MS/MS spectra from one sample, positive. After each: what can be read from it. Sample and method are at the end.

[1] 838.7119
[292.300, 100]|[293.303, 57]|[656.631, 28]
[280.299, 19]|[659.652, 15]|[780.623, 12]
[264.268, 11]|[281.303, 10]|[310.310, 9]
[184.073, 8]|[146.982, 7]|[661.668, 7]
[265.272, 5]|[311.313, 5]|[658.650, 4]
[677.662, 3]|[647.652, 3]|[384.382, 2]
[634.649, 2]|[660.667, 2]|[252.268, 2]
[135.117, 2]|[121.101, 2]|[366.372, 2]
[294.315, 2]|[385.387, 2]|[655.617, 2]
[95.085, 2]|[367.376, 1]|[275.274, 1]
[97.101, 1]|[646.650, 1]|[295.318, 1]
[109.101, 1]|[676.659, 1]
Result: A weak lead: HexCer 44:2;O2, C50H95NO8, [M+H]+. Estimated probability 0.58. Retention 59.9 min.
Assigned peaks: 264.268 C18H34N+; 280.299 C19H38N+; 292.300 C20H38N+; 310.310 C20H40NO+; 656.631 C44H82NO2+ (C6H14O6 lost)

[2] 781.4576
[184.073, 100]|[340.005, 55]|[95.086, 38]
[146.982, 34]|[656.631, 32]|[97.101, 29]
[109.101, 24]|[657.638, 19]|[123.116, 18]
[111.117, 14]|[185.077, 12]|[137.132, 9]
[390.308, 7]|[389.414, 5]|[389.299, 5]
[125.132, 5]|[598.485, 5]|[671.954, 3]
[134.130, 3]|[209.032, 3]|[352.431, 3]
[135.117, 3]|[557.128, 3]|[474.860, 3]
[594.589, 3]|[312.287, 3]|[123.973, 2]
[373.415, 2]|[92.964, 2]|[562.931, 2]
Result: Low-mass fragments fit 137.132 C10H17+, 125.132 C9H17+, 123.116 C9H15+, 111.117 C8H15+, 109.101 C8H13+, 97.101 C7H13+, 95.086 C7H11+. No formula scored well. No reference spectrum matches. Retention 60.0 min.

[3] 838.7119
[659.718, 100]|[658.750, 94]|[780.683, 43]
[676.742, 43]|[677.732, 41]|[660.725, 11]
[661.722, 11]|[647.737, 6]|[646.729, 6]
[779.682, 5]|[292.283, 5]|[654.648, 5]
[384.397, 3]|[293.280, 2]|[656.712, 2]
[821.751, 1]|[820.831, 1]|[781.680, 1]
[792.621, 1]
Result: Composition C50H96NO8+; not identified further. This scan alone may not settle the call. Retention 59.9 min.

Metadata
Source: Homo sapiens
Mass spectrometer: LTQ Orbitrap Velos
Preparation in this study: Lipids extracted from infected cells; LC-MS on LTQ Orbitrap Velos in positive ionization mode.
Sample: dose: MOI 5; time: 12 h post-infection; method: lipidomics, positive ionization, LTQ Orbitrap Velos; material: cells; strain: 2B4; treatment: icSARS-CoV delta ORF6 mutant infection
Data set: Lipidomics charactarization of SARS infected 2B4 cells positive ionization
Keywords: proteomics
